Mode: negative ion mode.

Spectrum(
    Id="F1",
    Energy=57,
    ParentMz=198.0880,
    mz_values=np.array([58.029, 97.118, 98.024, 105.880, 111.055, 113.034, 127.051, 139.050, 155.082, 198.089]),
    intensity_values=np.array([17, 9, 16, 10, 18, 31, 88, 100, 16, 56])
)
Tentatively 3-[(2S,5S)-5-methyl-3,6-dioxopiperazin-2-yl]propanamide, CC1NC(=O)C(CCC(N)=O)NC1=O or a related isomer (C8H13N3O3, [M-H]-). Class: Carboxylic acids and derivatives. Confidence 0.66. RT 1.7 min.
Fragment ions: 58.029: C2H4NO- loss of C6H8N2O2; 98.024: C4H4NO2- loss of C4H8N2O; 111.055: C5H7N2O- loss of C3H5NO2; 113.034: C4H5N2O2- loss of C4H7NO; 127.051: C5H7N2O2- loss of C3H5NO; 139.050: C6H7N2O2- loss of C2H5NO; 155.082: C7H11N2O2- loss of HNCO; 198.089: C8H12N3O3- (precursor)
Ranked candidates for C8H13N3O3 [M-H]-: 0.66 3-[(2S,5S)-5-methyl-3,6-dioxopiperazin-2-yl]propanamide, CC1NC(=O)C(CCC(N)=O)NC1=O; 0.34 other

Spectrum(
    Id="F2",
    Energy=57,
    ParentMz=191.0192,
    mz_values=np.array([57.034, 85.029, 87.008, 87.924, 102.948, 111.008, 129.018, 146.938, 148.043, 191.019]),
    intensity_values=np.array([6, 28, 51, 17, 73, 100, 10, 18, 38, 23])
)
Likely Citric acid, O=C(O)CC(O)(CC(=O)O)C(=O)O (C6H8O7, [M-H]-). Class: Carboxylic acids and derivatives. Confidence 0.87. The spectrum may be mixed. RT 1.7 min.
Fragment ions: 57.034: C3H5O- loss of C3H2O6; 85.029: C4H5O2- loss of C2H2O5; 87.008: C3H3O3- loss of C3H4O4; 111.008: C5H3O3- loss of CH4O4; 129.018: C5H5O4- loss of CH2O3; 191.019: C6H7O7- (precursor)
Ranked candidates for C6H8O7 [M-H]-: 0.87 Citric acid, O=C(O)CC(O)(CC(=O)O)C(=O)O; 0.13 other

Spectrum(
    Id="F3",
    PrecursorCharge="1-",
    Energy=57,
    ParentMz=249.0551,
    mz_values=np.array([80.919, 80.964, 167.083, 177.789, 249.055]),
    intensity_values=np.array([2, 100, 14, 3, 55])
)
Ion formula probably C8H13N2O5S-. Confidence 0.83. RT 1.8 min.
Fragment ions: 80.964: HO3S- loss of C8H12N2O2; 167.083: C8H11N2O2- loss of H2O3S; 249.055: C8H13N2O5S- (precursor)

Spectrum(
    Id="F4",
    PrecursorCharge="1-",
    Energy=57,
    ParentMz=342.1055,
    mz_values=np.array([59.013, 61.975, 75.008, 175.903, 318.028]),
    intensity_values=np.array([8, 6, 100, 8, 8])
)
Formula: undetermined. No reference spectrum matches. RT 1.8 min.

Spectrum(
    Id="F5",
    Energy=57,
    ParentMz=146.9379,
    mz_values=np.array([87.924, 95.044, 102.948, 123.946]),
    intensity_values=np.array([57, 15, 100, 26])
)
Reads as inorganic or metal-containing ion. Confidence 0.80. RT 1.8 min.

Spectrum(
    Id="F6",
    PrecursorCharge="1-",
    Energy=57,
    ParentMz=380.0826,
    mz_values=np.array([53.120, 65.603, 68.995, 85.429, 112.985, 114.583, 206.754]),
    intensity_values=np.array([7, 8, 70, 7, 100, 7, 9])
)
Likely Adenosine, Nc1ncnc2c1ncn2C1OC(CO)C(O)C1O (C10H13N5O4, [M+CF3COO]-). Another ion of the same compound would help confirm this. Confidence 0.73. RT 1.8 min.
Fragment ions: 68.995: CF3-; 112.985: C2F3O2-

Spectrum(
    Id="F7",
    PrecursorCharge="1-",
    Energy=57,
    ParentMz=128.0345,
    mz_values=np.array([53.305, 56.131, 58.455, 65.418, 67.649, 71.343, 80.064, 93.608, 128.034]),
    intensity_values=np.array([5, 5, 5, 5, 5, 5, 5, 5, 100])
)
Composition C5H6NO3-; not identified further. This scan alone may not settle the call. RT 1.8 min.

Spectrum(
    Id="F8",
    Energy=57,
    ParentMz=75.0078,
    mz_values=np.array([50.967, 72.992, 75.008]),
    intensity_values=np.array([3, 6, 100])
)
Composition C2H3O3-; not identified further. This scan alone may not settle the call. RT 1.8 min.

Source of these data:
Mass spectrometer: Thermo Q Exactive HF hybrid Orbitrap
Study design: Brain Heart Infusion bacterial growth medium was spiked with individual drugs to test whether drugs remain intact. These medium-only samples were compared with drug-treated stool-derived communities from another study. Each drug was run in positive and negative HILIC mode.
Medium: Brain Heart Infusion
Treatment: Quetiapinefumarate
Dose: 20 µM
Material: bacterial growth medium
Run type: medium control
Dataset: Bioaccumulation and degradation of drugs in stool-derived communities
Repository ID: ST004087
